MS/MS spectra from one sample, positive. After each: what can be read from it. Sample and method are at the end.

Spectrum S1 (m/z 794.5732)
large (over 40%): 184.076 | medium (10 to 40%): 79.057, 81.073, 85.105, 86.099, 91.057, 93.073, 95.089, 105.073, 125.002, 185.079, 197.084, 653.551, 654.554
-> Composition C45H81NO8P+; not identified further. Eluted at 509 s.

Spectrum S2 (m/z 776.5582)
large (over 40%): 184.076, 385.277 | medium (10 to 40%): 79.058, 81.073, 86.099, 91.058, 93.073, 95.089, 105.049, 109.105, 131.087 [C10H11+], 387.293, 392.294, 776.558 [C45H79NO7P+ (precursor)]
-> Composition C45H79NO7P+; not identified further. Class: Glycerophospholipids. This scan alone may not settle the call. Eluted at 509 s.

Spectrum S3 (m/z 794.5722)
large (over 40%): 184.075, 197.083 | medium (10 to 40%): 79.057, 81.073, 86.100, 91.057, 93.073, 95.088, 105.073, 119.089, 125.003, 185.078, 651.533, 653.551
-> Composition C45H81NO8P+; not identified further. This scan alone may not settle the call. Eluted at 511 s.

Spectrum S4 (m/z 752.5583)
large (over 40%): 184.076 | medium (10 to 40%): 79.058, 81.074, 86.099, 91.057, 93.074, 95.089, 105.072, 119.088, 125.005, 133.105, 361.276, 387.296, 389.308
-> Composition C43H79NO7P+; not identified further. Some main peaks are unassigned, so the spectrum may be mixed. Eluted at 515 s.

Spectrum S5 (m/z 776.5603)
large (over 40%): 184.077, 385.276 [C25H37O3+] | medium (10 to 40%): 79.057, 81.074, 86.099, 91.058, 93.073, 95.088, 105.073, 119.089, 125.001, 131.088, 294.315 [C20H40N+], 392.291 [C20H43NO4P+]
-> Composition C45H79NO7P+; not identified further. Class: Glycerophospholipids. This scan alone may not settle the call. Eluted at 515 s.

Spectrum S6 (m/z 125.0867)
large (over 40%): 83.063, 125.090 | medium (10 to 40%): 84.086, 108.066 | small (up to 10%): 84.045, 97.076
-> Not annotated. Eluted at 519 s.

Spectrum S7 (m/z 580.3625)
large (over 40%): 86.100, 125.004, 184.077 | medium (10 to 40%): 580.359 [C28H55NO9P+ (precursor)] | small (up to 10%): 81.072, 85.031, 86.061 [C4H8NO+], 98.988, 104.109, 173.087, 185.080, 282.284, 283.287, 578.662
-> C28H55NO9P+; most likely C28H54NO9P as [M+H]+. No structure assigned. Class: Glycerophospholipids. This scan alone may not settle the call. Eluted at 519 s.

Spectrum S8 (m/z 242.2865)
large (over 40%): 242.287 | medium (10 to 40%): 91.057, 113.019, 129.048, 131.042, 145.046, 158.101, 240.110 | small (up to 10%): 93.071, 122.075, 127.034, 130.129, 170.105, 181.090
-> Composition C16H36N+; not identified further. This scan alone may not settle the call. Some main peaks are unassigned, so the spectrum may be mixed. Eluted at 520 s.

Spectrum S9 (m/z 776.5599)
large (over 40%): 184.076 | medium (10 to 40%): 79.058, 81.073, 86.099, 91.057, 93.071 [C7H9+], 105.075, 125.003, 385.276 [C25H37O3+] | small (up to 10%): 95.089, 107.089, 119.088, 131.088, 387.290 [C25H39O3+]
-> Tentative composition C45H79NO7P+. Class: Glycerophospholipids. This scan alone may not settle the call. Eluted at 520 s.

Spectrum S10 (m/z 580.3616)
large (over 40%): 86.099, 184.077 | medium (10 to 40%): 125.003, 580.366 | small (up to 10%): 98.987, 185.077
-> C28H55NO9P+; most likely C28H54NO9P as [M+H]+. No structure assigned. Class: Glycerophospholipids. Eluted at 521 s.

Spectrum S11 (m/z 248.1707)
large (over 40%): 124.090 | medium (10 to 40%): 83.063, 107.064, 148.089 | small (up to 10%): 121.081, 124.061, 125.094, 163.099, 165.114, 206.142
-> Composition C12H19N6+; not identified further. What was isolated is the M+1 isotope of that ion. Eluted at 522 s.

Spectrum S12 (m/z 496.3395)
large (over 40%): 125.001, 184.075 | medium (10 to 40%): 86.101, 98.990, 104.111, 496.344 [C24H51NO7P+ (precursor)] | small (up to 10%): 87.046, 104.051 [C7H6N+], 109.068, 119.072, 185.083, 259.119, 376.156, 494.561
-> Composition C24H51NO7P+; not identified further. Class: Glycerophospholipids. This scan alone may not settle the call. Eluted at 525 s.

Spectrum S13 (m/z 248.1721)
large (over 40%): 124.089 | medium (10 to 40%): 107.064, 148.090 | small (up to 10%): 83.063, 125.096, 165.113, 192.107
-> Tentative composition C12H19N6+. What was isolated is the M+1 isotope of that ion. Eluted at 526 s.

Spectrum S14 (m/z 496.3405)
large (over 40%): 86.100, 104.109, 125.002, 184.076 | medium (10 to 40%): 98.987, 496.337 [C24H51NO7P+ (precursor)] | small (up to 10%): 85.106, 87.104, 105.111, 123.048, 181.023, 258.108, 313.273 [C19H37O3+], 494.594
-> Composition C24H51NO7P+; not identified further. Class: Glycerophospholipids. Eluted at 526 s.

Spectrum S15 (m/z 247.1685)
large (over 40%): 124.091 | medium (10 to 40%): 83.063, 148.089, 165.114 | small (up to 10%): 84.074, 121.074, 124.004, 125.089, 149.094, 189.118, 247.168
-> Composition C12H19N6+; not identified further. This scan alone may not settle the call. Some main peaks are unassigned, so the spectrum may be mixed. Eluted at 527 s.

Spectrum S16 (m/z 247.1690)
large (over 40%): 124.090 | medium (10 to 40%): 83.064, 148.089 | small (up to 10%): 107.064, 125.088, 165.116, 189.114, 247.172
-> Tentative composition C12H19N6+. This scan alone may not settle the call. Some main peaks are unassigned, so the spectrum may be mixed. Eluted at 528 s.

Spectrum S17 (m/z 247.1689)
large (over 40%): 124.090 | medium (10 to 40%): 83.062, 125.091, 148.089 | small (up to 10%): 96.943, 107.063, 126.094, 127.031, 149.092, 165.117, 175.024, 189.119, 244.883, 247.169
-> Composition C12H19N6+; not identified further. This scan alone may not settle the call. Some main peaks are unassigned, so the spectrum may be mixed. Eluted at 530 s.

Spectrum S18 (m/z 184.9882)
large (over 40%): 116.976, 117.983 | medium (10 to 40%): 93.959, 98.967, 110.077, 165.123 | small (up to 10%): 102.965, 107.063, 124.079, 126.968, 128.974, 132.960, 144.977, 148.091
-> Reads as inorganic or metal-containing ion. This scan alone may not settle the call. Eluted at 530 s.

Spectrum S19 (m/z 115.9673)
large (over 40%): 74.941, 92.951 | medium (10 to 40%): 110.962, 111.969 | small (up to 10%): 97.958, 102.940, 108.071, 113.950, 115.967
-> Reads as inorganic or metal-containing ion. Eluted at 531 s.

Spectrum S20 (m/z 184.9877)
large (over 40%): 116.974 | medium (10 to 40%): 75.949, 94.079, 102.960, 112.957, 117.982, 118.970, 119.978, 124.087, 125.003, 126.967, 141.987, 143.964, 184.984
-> Reads as inorganic or metal-containing ion. This scan alone may not settle the call. Eluted at 531 s.

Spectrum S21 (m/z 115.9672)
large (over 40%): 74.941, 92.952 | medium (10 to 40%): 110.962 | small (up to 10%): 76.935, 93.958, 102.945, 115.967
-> Reads as inorganic or metal-containing ion. Eluted at 532 s.

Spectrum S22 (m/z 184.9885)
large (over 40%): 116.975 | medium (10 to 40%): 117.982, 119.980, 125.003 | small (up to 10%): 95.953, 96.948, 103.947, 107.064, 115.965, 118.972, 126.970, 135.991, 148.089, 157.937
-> Reads as inorganic or metal-containing ion. This scan alone may not settle the call. Eluted at 533 s.

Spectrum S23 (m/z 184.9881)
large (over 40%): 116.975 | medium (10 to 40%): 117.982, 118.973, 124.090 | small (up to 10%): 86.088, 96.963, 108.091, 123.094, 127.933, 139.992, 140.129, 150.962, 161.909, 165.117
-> Reads as inorganic or metal-containing ion. This scan alone may not settle the call. Eluted at 534 s.

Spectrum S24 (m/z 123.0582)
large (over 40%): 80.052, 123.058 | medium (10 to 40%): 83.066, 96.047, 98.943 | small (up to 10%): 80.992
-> Mass differences fit HCN to 96.047, HNCO to 80.052. Eluted at 534 s.

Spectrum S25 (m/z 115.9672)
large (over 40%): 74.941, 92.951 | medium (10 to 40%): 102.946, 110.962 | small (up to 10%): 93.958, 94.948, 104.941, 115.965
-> Reads as inorganic or metal-containing ion. Eluted at 535 s.

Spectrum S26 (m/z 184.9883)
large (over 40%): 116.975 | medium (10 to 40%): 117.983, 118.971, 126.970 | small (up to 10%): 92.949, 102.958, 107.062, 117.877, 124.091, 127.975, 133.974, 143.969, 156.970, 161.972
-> Reads as inorganic or metal-containing ion. Eluted at 535 s.

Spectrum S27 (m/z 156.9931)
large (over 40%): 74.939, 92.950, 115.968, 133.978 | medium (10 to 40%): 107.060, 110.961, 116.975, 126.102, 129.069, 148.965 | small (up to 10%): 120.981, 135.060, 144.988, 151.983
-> Reads as inorganic or metal-containing ion. Eluted at 535 s.

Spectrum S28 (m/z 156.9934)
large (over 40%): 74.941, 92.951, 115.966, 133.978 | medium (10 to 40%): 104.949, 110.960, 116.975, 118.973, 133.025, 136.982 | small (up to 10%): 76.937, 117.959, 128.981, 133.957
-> Reads as inorganic or metal-containing ion. Eluted at 537 s.

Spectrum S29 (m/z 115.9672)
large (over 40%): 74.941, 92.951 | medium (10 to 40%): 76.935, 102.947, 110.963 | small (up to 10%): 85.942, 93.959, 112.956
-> Reads as inorganic or metal-containing ion. Eluted at 538 s.

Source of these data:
Source: Mus musculus
Acquired on: maXis
Study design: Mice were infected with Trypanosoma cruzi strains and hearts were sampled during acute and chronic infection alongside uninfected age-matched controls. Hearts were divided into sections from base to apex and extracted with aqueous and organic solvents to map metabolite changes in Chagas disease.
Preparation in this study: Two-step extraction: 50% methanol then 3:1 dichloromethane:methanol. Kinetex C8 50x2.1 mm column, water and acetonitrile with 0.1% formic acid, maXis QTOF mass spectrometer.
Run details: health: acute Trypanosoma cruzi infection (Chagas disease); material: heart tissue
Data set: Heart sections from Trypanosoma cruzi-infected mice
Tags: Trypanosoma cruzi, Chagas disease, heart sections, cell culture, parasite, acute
